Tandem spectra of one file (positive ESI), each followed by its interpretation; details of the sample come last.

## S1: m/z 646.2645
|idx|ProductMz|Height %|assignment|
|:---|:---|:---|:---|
|1|105.033|5|C7H5O+ benzoyl|
|2|149.060|100|C9H9O2+ (*CCOC(=O)c1ccccc1)|
|3|150.064|8||
|4|315.124|39|C18H19O5+|
|5|316.125|14||
|6|332.149|13|C18H22NO5+|
|7|333.151|5||
|8|337.106|9|C20H17O5+|
Assignment: Likely Diethylene glycol dibenzoate, O=C(OCCOCCOC(=O)c1ccccc1)c1ccccc1 (C18H18O5, [2M+NH4]+). This ion alone may not settle the call. Elutes at 5.6 min.

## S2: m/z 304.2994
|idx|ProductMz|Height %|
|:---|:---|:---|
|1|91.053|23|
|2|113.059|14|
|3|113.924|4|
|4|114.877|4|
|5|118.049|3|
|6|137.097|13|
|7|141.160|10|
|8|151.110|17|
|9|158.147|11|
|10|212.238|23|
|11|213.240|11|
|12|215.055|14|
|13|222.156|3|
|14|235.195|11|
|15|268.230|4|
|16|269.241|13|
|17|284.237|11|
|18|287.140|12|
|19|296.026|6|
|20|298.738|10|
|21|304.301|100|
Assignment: Best ion formula, uncertain: C21H38N+. Elutes at 5.9 min.

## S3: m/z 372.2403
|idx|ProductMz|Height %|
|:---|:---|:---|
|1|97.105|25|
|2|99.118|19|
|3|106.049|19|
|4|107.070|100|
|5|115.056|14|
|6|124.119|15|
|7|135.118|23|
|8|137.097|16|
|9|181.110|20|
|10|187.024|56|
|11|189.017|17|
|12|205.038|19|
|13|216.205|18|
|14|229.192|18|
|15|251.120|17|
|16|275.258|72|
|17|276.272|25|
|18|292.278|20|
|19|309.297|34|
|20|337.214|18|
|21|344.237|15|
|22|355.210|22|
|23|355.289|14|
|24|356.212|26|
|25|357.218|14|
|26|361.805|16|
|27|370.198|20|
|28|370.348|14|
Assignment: Composition C16H38NO6S+; not identified further. A better scan would help confirm this. Elutes at 6.2 min.

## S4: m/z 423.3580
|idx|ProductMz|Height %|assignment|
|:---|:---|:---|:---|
|1|107.083|5||
|2|109.028|5|C6H5O2+|
|3|187.057|5||
|4|263.234|4|C13H31N2O3+|
|5|320.295|100|C21H38NO+|
|6|321.294|21||
|7|322.305|4||
|8|347.256|4||
|9|369.235|5||
|10|379.121|4||
|11|404.102|4||
|12|423.359|31|precursor|
Assignment: Best ion formula, uncertain: C25H47N2O3+. Elutes at 5.8 min.
Ranked candidates: CCCCCC=CCC=CCCCCCCCC(=O)NCCC[N+](C)(C)CC(=O)[O-] as [M+H]+ 0.29; CCCCCCC(O)CC=CCCCCCCCC(=O)NCCC[N+](C)(C)CC(=O)[O-] as [M+H-H2O]+ 0.13; other 0.58

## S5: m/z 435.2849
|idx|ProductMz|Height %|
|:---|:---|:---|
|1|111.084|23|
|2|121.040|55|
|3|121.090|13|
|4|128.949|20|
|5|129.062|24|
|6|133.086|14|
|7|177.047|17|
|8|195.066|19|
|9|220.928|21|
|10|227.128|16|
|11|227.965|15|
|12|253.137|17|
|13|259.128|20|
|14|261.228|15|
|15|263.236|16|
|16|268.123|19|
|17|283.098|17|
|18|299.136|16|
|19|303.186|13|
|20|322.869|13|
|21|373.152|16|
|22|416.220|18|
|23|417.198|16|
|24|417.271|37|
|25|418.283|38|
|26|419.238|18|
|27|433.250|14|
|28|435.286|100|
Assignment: Best ion formula, uncertain: C24H39N2O5+. A better scan would help confirm this. Elutes at 5.4 min.

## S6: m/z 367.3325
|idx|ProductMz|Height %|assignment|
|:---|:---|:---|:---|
|1|85.029|13|C4H5O2+|
|2|131.082|7|C5H11N2O2+|
|3|134.099|8||
|4|138.090|11|C8H12NO+|
|5|145.046|7||
|6|163.062|11||
|7|181.975|8||
|8|263.089|8||
|9|282.132|9||
|10|300.000|10||
|11|303.169|7||
|12|306.278|100|C20H36NO+ (loss of C2H7NO)|
|13|307.279|38||
|14|308.275|6||
|15|309.187|7||
|16|311.133|11||
|17|329.208|6||
|18|341.134|7||
|19|342.954|11||
|20|348.246|8||
|21|349.271|6||
|22|350.305|15|C22H40NO2+ (loss of NH3)|
|23|350.963|9||
|24|351.217|8||
|25|352.313|8||
|26|365.148|8||
|27|365.330|7||
|28|367.331|44|precursor|
Assignment: Best ion formula, uncertain: C22H43N2O2+. Elutes at 5.6 min.
Ranked candidates: N-[2-(2-hydroxyethylamino)ethyl]octadeca-9,12-dienamide, CCCCCC=CCC=CCCCCCCCC(=O)NCCNCCO as [M+H]+ 0.14; CCCCCCC(O)CC=CCCCCCCCC(=O)NCCNCCO as [M+H-H2O]+ 0.10; other 0.76

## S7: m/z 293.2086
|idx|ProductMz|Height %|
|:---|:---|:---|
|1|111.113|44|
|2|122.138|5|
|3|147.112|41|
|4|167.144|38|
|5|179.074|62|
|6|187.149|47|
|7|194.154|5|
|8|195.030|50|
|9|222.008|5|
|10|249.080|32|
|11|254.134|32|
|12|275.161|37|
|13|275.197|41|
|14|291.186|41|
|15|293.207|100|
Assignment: Precursor loses H2O to 275.197. Low-mass fragments fit 167.144 C11H19O+, 147.112 C6H15N2O2+. Elutes at 6.0 min.

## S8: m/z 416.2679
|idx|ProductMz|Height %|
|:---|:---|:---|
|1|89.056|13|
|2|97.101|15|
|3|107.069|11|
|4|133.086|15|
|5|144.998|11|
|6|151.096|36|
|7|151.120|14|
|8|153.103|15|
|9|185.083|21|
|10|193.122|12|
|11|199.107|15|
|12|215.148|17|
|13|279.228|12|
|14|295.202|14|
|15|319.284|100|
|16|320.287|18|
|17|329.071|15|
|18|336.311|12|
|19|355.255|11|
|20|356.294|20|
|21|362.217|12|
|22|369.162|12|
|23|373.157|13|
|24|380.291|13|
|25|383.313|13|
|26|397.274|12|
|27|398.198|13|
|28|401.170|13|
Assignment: Composition C18H42NO7S+; not identified further. A better scan would help confirm this. Elutes at 6.3 min.

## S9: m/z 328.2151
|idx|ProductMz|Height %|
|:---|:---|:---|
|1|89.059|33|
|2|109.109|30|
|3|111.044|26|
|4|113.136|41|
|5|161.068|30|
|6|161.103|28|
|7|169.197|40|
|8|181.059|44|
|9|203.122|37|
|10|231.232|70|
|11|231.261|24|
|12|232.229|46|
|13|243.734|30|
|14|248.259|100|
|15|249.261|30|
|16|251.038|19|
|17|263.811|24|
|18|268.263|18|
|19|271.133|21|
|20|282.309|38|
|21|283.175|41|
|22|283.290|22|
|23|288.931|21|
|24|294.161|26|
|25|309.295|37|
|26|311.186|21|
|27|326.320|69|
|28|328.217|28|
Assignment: Precursor loses SO3 to 248.259. Low-mass fragments fit 89.059 C4H9O2+. Elutes at 6.0 min.

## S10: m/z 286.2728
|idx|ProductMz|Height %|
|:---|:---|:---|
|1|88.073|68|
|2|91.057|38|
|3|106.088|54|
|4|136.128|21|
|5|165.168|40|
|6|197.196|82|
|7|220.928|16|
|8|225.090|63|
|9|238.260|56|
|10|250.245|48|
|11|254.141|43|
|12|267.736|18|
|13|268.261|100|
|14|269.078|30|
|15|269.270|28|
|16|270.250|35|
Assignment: Best ion formula, uncertain: C17H36NO2+. Some main peaks are unassigned, so the spectrum may be mixed. Elutes at 5.4 min.

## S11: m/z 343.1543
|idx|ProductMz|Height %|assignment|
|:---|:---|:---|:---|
|1|105.033|30|C7H5O+|
|2|163.076|100|C10H11O2+|
|3|164.079|10||
|4|341.271|4||
Assignment: Likely Di(propylene glycol) dibenzoate, CC(COCC(C)OC(=O)c1ccccc1)OC(=O)c1ccccc1 or a close isomer (C20H22O5, [M+H]+). A better scan would help confirm this. Elutes at 6.3 min.
Ranked candidates for C20H22O5 [M+H]+: Di(propylene glycol) dibenzoate, CC(COCC(C)OC(=O)c1ccccc1)OC(=O)c1ccccc1 0.47; 2-(2-benzoyloxypropoxy)propyl benzoate, CC(COC(=O)c1ccccc1)OCC(C)OC(=O)c1ccccc1 0.05; 3-(3-benzoyloxypropoxy)propyl benzoate, O=C(OCCCOCCCOC(=O)c1ccccc1)c1ccccc1 0.05; other 0.43

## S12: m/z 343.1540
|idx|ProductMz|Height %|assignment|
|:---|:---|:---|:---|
|1|91.052|5||
|2|105.033|34|C7H5O+|
|3|106.039|7||
|4|106.053|5||
|5|107.087|5||
|6|135.044|4|C8H7O2+|
|7|146.818|5||
|8|154.131|4||
|9|159.119|5||
|10|162.801|5||
|11|163.076|100|C10H11O2+|
|12|164.078|21||
|13|164.107|4||
|14|165.073|4||
|15|183.167|5||
|16|204.947|4||
|17|327.200|4||
|18|341.270|5||
Assignment: Likely formula C20H22O5 ([M+H]+, ion C20H23O5+). A better scan would help confirm this. Elutes at 6.3 min.
Ranked candidates for C20H22O5 [M+H]+: Di(propylene glycol) dibenzoate, CC(COCC(C)OC(=O)c1ccccc1)OC(=O)c1ccccc1 0.35; 2-(2-benzoyloxypropoxy)propyl benzoate, CC(COC(=O)c1ccccc1)OCC(C)OC(=O)c1ccccc1 0.19; 3-(3-benzoyloxypropoxy)propyl benzoate, O=C(OCCCOCCCOC(=O)c1ccccc1)c1ccccc1 0.12; 3-(2-benzoyloxypropoxy)propyl benzoate, CC(COCCCOC(=O)c1ccccc1)OC(=O)c1ccccc1 0.03; other 0.31

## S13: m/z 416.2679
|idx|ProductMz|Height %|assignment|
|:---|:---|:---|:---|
|1|78.929|7||
|2|114.090|6||
|3|117.090|7|C6H13O2+|
|4|118.106|8||
|5|133.089|11||
|6|139.094|9||
|7|151.095|33||
|8|152.109|7||
|9|171.123|8||
|10|233.185|9||
|11|241.162|7||
|12|267.281|9||
|13|277.001|7||
|14|279.235|8||
|15|301.279|6||
|16|318.715|6||
|17|319.284|100|C18H39O4+ (loss of H3NO3S)|
|18|320.289|47||
|19|322.156|9||
|20|325.217|8||
|21|333.297|9||
|22|336.316|18||
|23|337.327|6||
|24|380.299|7||
|25|396.197|7||
|26|397.278|6||
|27|401.183|6||
|28|414.179|7||
Assignment: Tentatively 2-[2-(2-dodecoxyethoxy)ethoxy]ethyl hydrogen sulfate, CCCCCCCCCCCCOCCOCCOCCOS(=O)(=O)O or a related isomer (C18H38O7S, [M+NH4]+). A better scan would help confirm this. Elutes at 6.3 min.
Ranked candidates for C18H38O7S [M+NH4]+: 2-[2-(2-dodecoxyethoxy)ethoxy]ethyl hydrogen sulfate, CCCCCCCCCCCCOCCOCCOCCOS(=O)(=O)O 0.58; other 0.42

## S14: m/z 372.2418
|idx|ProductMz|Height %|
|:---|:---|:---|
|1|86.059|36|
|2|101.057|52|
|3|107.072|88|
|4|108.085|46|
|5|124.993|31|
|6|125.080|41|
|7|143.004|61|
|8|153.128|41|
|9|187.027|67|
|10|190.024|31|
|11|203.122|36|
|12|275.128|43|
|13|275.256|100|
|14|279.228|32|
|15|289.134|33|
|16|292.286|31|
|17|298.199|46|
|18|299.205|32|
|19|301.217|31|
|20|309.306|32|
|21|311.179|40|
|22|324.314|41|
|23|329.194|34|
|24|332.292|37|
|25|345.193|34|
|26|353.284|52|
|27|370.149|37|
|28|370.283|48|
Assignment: Composition C16H38NO6S+; not identified further. A better scan would help confirm this. Some main peaks are unassigned, so the spectrum may be mixed. Elutes at 6.2 min.

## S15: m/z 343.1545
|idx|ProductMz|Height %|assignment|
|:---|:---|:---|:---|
|1|105.033|47|C7H5O+|
|2|163.075|100|C10H11O2+|
|3|164.078|15||
Assignment: [M+H]+ of C20H22O5; best candidate, uncertain: Di(propylene glycol) dibenzoate, CC(COCC(C)OC(=O)c1ccccc1)OC(=O)c1ccccc1. A better scan would help confirm this. Elutes at 6.3 min.
Ranked candidates for C20H22O5 [M+H]+: Di(propylene glycol) dibenzoate, CC(COCC(C)OC(=O)c1ccccc1)OC(=O)c1ccccc1 0.55; 2-(2-benzoyloxypropoxy)propyl benzoate, CC(COC(=O)c1ccccc1)OCC(C)OC(=O)c1ccccc1 0.07; 3-(3-benzoyloxypropoxy)propyl benzoate, O=C(OCCCOCCCOC(=O)c1ccccc1)c1ccccc1 0.05; other 0.33

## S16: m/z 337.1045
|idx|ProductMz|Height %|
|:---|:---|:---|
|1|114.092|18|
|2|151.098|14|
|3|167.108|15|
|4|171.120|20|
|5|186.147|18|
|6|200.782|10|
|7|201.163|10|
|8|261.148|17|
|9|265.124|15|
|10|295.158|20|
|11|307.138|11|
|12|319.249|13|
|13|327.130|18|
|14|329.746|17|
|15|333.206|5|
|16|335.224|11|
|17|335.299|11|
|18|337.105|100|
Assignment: Best ion formula, uncertain: C18H18NaO5+. This ion alone may not settle the call. Elutes at 5.5 min.

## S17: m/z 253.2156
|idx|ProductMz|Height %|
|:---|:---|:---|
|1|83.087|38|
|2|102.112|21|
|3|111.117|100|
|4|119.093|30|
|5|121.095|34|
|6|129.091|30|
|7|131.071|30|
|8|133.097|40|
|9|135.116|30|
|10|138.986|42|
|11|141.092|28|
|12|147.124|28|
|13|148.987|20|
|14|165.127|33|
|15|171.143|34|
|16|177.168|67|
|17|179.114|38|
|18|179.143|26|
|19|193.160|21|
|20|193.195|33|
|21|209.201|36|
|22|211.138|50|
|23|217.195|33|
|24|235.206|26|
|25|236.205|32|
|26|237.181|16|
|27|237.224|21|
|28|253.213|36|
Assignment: Best ion formula, uncertain: C16H29O2+. Some main peaks are unassigned, so the spectrum may be mixed. Elutes at 6.0 min.

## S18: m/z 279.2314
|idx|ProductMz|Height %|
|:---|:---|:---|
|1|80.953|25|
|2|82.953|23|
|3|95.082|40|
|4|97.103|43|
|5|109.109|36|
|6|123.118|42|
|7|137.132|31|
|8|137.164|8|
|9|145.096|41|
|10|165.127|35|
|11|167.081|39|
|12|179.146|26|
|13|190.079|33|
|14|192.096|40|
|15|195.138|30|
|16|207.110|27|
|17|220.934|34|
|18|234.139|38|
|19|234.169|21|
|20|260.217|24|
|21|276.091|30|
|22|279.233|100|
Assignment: Composition C18H31O2+; not identified further. A better scan would help confirm this. Some main peaks are unassigned, so the spectrum may be mixed. Elutes at 6.1 min.

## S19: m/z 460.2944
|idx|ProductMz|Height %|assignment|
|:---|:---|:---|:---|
|1|103.039|4|C4H7O3+|
|2|133.086|19|C6H13O3+|
|3|133.108|6||
|4|151.096|6|C6H15O4+|
|5|159.116|5|C12H15+|
|6|163.075|5|C10H11O2+|
|7|165.056|4|C9H9O3+|
|8|169.205|5||
|9|178.123|5|C11H16NO+|
|10|195.123|23|C8H19O5+|
|11|213.224|4||
|12|254.157|4||
|13|297.917|5||
|14|309.286|4||
|15|329.122|4||
|16|363.219|4|C18H35O5S+ (loss of C2H11NO3)|
|17|363.311|100|C20H43O5+ (loss of H3NO3S)|
|18|364.263|5||
|19|364.313|25||
|20|373.049|6||
|21|380.339|25||
|22|419.187|8||
|23|441.298|5||
Assignment: Tentatively CCCCCCCCCCCCOCCOCCOCCOCCOS(=O)(=O)O or a related isomer (C20H42O8S, [M+NH4]+). Likely class: Organic sulfuric acids and derivatives. Elutes at 6.3 min.
Ranked candidates for C20H42O8S [M+NH4]+: CCCCCCCCCCCCOCCOCCOCCOCCOS(=O)(=O)O 0.58; other 0.42

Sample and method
Organism or sample type: Homo sapiens
MS platform: maXis
Time: week 9
Treatment: personal products resumed
Method: C18 positive ESI, maXis Q-TOF
Clinical group: healthy
Material: skin swab, Arm
Study: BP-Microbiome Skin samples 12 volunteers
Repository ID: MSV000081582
